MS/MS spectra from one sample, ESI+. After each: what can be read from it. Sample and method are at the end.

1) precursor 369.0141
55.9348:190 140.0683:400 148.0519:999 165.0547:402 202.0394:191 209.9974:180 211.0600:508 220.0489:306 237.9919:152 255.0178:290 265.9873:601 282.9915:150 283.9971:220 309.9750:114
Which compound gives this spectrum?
Unknown. It comes off at 44 s.

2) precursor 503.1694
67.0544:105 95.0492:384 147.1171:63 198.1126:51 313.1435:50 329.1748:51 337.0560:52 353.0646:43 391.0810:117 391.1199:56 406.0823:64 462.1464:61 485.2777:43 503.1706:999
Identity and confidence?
By mass alone: 147.1171 C11H15+, 95.0492 C6H7O+, 67.0544 C5H7+. It comes off at 298 s.

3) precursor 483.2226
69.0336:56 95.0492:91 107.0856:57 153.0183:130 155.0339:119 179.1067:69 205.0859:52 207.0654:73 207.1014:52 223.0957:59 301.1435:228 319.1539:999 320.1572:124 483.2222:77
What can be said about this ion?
Best ion formula, uncertain: C24H35O10+. It comes off at 178 s.
Assigned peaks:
- m/z 483.2222 precursor
- m/z 319.1539 C18H23O5+ loss of C6H12O5
- m/z 301.1435 C18H21O4+ loss of C6H14O6
- m/z 223.0957 C12H15O4+
- m/z 207.1014 C12H15O3+
- m/z 207.0654 C11H11O4+
- m/z 205.0859 C12H13O3+
- m/z 179.1067 C11H15O2+
- m/z 155.0339 C7H7O4+
- m/z 153.0183 C7H5O4+
- m/z 107.0856 C8H11+
- m/z 95.0492 C6H7O+
- m/z 69.0336 C4H5O+

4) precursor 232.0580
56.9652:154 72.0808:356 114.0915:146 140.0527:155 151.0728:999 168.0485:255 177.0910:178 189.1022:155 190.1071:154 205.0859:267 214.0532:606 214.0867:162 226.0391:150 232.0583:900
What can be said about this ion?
Best ion formula, uncertain: C10H11NNaO4+. Another ion of the same compound would help confirm this. Some main peaks are unassigned, so the spectrum may be mixed. It comes off at 76 s.

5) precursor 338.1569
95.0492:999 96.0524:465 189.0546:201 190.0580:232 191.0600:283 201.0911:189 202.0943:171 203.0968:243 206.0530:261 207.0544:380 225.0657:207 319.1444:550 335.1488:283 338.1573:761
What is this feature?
By mass alone: 95.0492 C6H7O+. It comes off at 224 s.

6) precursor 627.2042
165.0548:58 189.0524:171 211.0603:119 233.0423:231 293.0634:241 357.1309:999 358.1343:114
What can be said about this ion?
Best ion formula, uncertain: C30H36NaO13+. It comes off at 165 s.
Assigned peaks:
- m/z 357.1309 C18H22NaO6+
- m/z 293.0634 C12H14NaO7+
- m/z 233.0423 C10H10NaO5+
- m/z 211.0603 C10H11O5+
- m/z 189.0524 C9H10NaO3+
- m/z 165.0548 C9H9O3+

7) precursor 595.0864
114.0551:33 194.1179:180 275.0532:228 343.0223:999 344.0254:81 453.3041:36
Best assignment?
Formula candidates: C18H24N2NaO19+, score 0.16. It comes off at 66 s.

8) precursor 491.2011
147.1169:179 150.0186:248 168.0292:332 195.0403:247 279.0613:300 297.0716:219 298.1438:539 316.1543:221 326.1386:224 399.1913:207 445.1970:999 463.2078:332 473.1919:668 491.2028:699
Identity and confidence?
Likely formula C24H30N2O9 ([M+H]+, ion C24H31N2O9+). It comes off at 211 s.
Assigned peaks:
- m/z 491.2028 precursor
- m/z 473.1919 C24H29N2O8+ loss of H2O
- m/z 463.2078 C23H31N2O8+ loss of CO
- m/z 445.1970 C23H29N2O7+ loss of CH2O2
- m/z 399.1913 C22H27N2O5+ loss of C2H4O4
- m/z 326.1386 C19H20NO4+ loss of C5H11NO5
- m/z 316.1543 C18H22NO4+ loss of C6H9NO5
- m/z 298.1438 C18H20NO3+ loss of C6H11NO6
- m/z 297.0716 C12H13N2O7+ loss of C12H18O2
- m/z 279.0613 C12H11N2O6+
- m/z 195.0403 C8H7N2O4+
- m/z 168.0292 C7H6NO4+
- m/z 150.0186 C7H4NO3+
- m/z 147.1169 C11H15+

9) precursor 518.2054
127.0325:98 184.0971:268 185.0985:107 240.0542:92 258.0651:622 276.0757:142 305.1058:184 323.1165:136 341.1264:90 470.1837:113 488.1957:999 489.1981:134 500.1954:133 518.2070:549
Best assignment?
Mass differences fit H2O to 500.1954, CH2O to 488.1957. It comes off at 196 s.

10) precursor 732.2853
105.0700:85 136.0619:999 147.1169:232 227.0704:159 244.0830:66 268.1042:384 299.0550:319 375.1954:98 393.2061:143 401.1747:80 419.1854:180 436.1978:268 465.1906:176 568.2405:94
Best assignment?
By mass alone: 147.1169 C11H15+, 136.0619 C5H6N5+, 105.0700 C8H9+. Often a marker: 136.0619 (protonated adenine); isomers are possible. It comes off at 220 s.

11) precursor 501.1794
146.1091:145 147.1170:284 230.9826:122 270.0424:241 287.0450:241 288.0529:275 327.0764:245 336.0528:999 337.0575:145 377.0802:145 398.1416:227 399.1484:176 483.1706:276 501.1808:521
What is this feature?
By mass alone: 147.1170 C11H15+. It comes off at 299 s.

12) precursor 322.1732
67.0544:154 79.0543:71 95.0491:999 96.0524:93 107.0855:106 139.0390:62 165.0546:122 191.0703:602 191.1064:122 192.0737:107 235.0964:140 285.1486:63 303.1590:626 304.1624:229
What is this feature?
Likely formula C18H24O5 ([M+H]+, ion C18H25O5+). What was isolated is the M+1 isotope of that ion. It comes off at 204 s.

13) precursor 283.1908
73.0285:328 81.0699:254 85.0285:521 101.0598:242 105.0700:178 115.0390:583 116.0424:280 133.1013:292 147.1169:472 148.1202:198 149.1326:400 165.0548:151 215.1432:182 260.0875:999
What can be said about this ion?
Best ion formula, uncertain: C16H27O4+. It comes off at 201 s.
Assigned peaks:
- m/z 215.1432 C15H19O+ loss of CH8O3
- m/z 149.1326 C11H17+ loss of C5H10O4
- m/z 147.1169 C11H15+ loss of C5H12O4
- m/z 133.1013 C10H13+ loss of C6H14O4
- m/z 115.0390 C5H7O3+ loss of C11H20O
- m/z 105.0700 C8H9+ loss of C8H18O4
- m/z 101.0598 C5H9O2+ loss of C11H18O2
- m/z 85.0285 C4H5O2+ loss of C12H22O2
- m/z 81.0699 C6H9+
- m/z 73.0285 C3H5O2+

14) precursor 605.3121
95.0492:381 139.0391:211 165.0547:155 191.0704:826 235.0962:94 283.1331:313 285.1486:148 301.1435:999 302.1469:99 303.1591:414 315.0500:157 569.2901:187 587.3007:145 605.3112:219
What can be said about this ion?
Mass differences fit H2O to 587.3007, 2 H2O to 569.2901. Formula candidates: C36H45O8+, score 0.79. Top candidate: [M+H]+ of C36H44O8. Under C36H45O8+: main product ions: 587.3007 C36H43O7+, 569.2901 C36H41O6+, 315.0500 C16H11O7+, 303.1591 C18H23O4+, 301.1435 C18H21O4+, 285.1486 C18H21O3+, 283.1331 C18H19O3+, 235.0962 C13H15O4+, 191.0704 C11H11O3+, 165.0547 C9H9O3+, 139.0391 C7H7O3+, 95.0492 C6H7O+. It comes off at 208 s.

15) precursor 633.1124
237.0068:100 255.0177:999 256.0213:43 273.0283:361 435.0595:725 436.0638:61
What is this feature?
Formula candidates: C29H26KN2O12+, score 0.15. It comes off at 115 s.

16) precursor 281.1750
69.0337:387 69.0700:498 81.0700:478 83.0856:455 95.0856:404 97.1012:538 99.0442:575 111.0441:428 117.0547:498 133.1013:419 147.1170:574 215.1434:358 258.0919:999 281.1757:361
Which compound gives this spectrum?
Composition C16H25O4+; not identified further. It comes off at 152 s.
Assigned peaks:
- m/z 281.1757 precursor
- m/z 215.1434 C15H19O+ loss of CH6O3
- m/z 147.1170 C11H15+ loss of C5H10O4
- m/z 133.1013 C10H13+ loss of C6H12O4
- m/z 117.0547 C5H9O3+ loss of C11H16O
- m/z 111.0441 C6H7O2+ loss of C10H18O2
- m/z 99.0442 C5H7O2+ loss of C11H18O2
- m/z 97.1012 C7H13+ loss of C9H12O4
- m/z 95.0856 C7H11+ loss of C9H14O4
- m/z 83.0856 C6H11+ loss of C10H14O4
- m/z 81.0700 C6H9+
- m/z 69.0700 C5H9+
- m/z 69.0337 C4H5O+

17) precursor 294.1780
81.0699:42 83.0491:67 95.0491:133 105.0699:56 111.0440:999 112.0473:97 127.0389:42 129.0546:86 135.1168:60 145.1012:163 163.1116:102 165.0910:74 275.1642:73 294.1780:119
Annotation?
By mass alone: 135.1168 C10H15+, 129.0546 C6H9O3+, 111.0440 C6H7O2+, 95.0491 C6H7O+, 83.0491 C5H7O+. It comes off at 251 s.

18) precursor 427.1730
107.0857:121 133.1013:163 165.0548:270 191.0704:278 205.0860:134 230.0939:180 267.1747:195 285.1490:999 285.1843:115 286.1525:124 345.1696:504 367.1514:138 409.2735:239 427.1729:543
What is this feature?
Best ion formula, uncertain: C22H28NaO7+. It comes off at 328 s.
Assigned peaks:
- m/z 427.1729 precursor
- m/z 367.1514 C20H24NaO5+ loss of C2H4O2
- m/z 345.1696 C20H25O5+ loss of C2H3NaO2
- m/z 285.1843 C19H25O2+ loss of C3H3NaO5
- m/z 285.1490 C18H21O3+ loss of C4H7NaO4
- m/z 267.1747 C19H23O+ loss of C3H5NaO6
- m/z 230.0939 C14H14O3+•
- m/z 205.0860 C12H13O3+
- m/z 191.0704 C11H11O3+
- m/z 165.0548 C9H9O3+
- m/z 133.1013 C10H13+
- m/z 107.0857 C8H11+

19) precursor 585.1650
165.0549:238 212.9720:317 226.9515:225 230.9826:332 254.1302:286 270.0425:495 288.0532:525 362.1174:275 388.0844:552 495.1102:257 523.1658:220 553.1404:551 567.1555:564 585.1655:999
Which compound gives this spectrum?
Mass differences fit H2O to 567.1555, CH4O to 553.1404. It comes off at 270 s.

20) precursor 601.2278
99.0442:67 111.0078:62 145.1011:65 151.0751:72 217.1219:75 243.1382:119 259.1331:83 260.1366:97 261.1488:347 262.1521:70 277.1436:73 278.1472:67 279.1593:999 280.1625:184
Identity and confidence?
Best ion formula, uncertain: C31H37O12+. It comes off at 214 s.
Assigned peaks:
- m/z 279.1593 C16H23O4+
- m/z 277.1436 C16H21O4+
- m/z 261.1488 C16H21O3+
- m/z 259.1331 C16H19O3+
- m/z 243.1382 C16H19O2+
- m/z 217.1219 C14H17O2+
- m/z 151.0751 C9H11O2+
- m/z 145.1011 C11H13+
- m/z 111.0078 C5H3O3+
- m/z 99.0442 C5H7O2+

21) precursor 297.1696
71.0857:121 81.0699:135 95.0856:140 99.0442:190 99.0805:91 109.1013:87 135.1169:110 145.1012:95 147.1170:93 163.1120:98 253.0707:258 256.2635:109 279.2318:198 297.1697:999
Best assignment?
Composition C16H25O5+; not identified further. It comes off at 66 s.
Assigned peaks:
- m/z 297.1697 precursor
- m/z 163.1120 C11H15O+ loss of C5H10O4
- m/z 147.1170 C11H15+ loss of C5H10O5
- m/z 145.1012 C11H13+ loss of C5H12O5
- m/z 135.1169 C10H15+ loss of C6H10O5
- m/z 109.1013 C8H13+ loss of C8H12O5
- m/z 99.0805 C6H11O+ loss of C10H14O4
- m/z 99.0442 C5H7O2+ loss of C11H18O3
- m/z 95.0856 C7H11+
- m/z 81.0699 C6H9+
- m/z 71.0857 C5H11+

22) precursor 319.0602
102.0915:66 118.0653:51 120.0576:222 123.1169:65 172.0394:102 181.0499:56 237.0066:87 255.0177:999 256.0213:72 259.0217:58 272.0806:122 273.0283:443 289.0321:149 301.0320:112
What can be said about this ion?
By mass alone: 118.0653 C8H8N+, 102.0915 C5H12NO+. It comes off at 108 s.

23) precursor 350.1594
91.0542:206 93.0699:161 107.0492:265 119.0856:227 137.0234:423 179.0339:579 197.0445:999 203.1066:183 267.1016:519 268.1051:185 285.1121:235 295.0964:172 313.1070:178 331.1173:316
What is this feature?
Best ion formula, uncertain: C18H24NO6+. This scan alone may not settle the call. It comes off at 276 s.
Assigned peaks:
- m/z 285.1121 C17H17O4+ loss of CH7NO2
- m/z 267.1016 C17H15O3+ loss of CH9NO3
- m/z 203.1066 C13H15O2+ loss of C5H9NO4
- m/z 197.0445 C9H9O5+ loss of C9H15NO
- m/z 179.0339 C9H7O4+ loss of C9H17NO2
- m/z 137.0234 C7H5O3+
- m/z 119.0856 C9H11+
- m/z 107.0492 C7H7O+
- m/z 93.0699 C7H9+
- m/z 91.0542 C7H7+

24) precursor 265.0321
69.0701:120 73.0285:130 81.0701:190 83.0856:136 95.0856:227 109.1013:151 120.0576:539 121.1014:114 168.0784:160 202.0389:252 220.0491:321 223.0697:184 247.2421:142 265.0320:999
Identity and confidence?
Best ion formula, uncertain: C10H10NaO7+. Another ion of the same compound would help confirm this. It comes off at 41 s.

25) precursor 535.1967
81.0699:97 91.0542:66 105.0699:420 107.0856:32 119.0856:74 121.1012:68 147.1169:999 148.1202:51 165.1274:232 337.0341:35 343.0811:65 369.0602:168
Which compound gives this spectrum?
Best ion formula, uncertain: C30H31O9+. It comes off at 302 s.
Assigned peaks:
- m/z 369.0602 C19H13O8+ loss of C11H18O
- m/z 343.0811 C18H15O7+ loss of C12H16O2
- m/z 165.1274 C11H17O+
- m/z 147.1169 C11H15+
- m/z 121.1012 C9H13+
- m/z 119.0856 C9H11+
- m/z 105.0699 C8H9+
- m/z 91.0542 C7H7+
- m/z 81.0699 C6H9+

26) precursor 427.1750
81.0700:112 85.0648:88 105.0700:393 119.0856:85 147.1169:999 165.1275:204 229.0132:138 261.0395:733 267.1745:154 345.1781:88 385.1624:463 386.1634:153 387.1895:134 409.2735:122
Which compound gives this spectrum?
Best ion formula, uncertain: C24H27O7+. Another ion of the same compound would help confirm this. It comes off at 285 s.
Assigned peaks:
- m/z 267.1745 C19H23O+ loss of C5H4O6
- m/z 261.0395 C13H9O6+ loss of C11H18O
- m/z 165.1275 C11H17O+
- m/z 147.1169 C11H15+
- m/z 119.0856 C9H11+
- m/z 105.0700 C8H9+
- m/z 85.0648 C5H9O+
- m/z 81.0700 C6H9+

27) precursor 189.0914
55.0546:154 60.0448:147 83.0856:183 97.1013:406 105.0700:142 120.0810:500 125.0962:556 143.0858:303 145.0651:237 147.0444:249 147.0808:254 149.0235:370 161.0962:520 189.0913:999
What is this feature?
Mass differences fit CO to 161.0962, C2H2O to 147.0808, C3H6 to 147.0444, CH2O2 to 143.0858. By mass alone: 143.0858 C11H11+, 125.0962 C8H13O+, 120.0810 C8H10N+, 105.0700 C8H9+, 83.0856 C6H11+, 55.0546 C4H7+. Often a marker: 120.0810 (phenylalanine immonium); isomers are possible. It comes off at 123 s.

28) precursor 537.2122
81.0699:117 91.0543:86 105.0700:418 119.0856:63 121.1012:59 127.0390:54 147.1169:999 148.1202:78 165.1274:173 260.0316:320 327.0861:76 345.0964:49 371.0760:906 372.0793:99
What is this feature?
Best ion formula, uncertain: C30H33O9+. This scan alone may not settle the call. It comes off at 305 s.
Assigned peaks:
- m/z 371.0760 C19H15O8+ loss of C11H18O
- m/z 345.0964 C18H17O7+ loss of C12H16O2
- m/z 327.0861 C18H15O6+
- m/z 260.0316 C13H8O6+•
- m/z 165.1274 C11H17O+
- m/z 147.1169 C11H15+
- m/z 127.0390 C6H7O3+
- m/z 121.1012 C9H13+
- m/z 119.0856 C9H11+
- m/z 105.0700 C8H9+
- m/z 91.0543 C7H7+
- m/z 81.0699 C6H9+

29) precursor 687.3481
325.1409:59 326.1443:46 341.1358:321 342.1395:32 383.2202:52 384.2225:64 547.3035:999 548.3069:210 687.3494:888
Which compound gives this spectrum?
Unknown. It comes off at 341 s.

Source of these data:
Source: Alternaria
Acquired on: Q Exactive
Sample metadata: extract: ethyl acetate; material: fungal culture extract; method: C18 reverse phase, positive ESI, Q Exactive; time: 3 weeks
Project: Chemical and Genetic Fungal Diversity
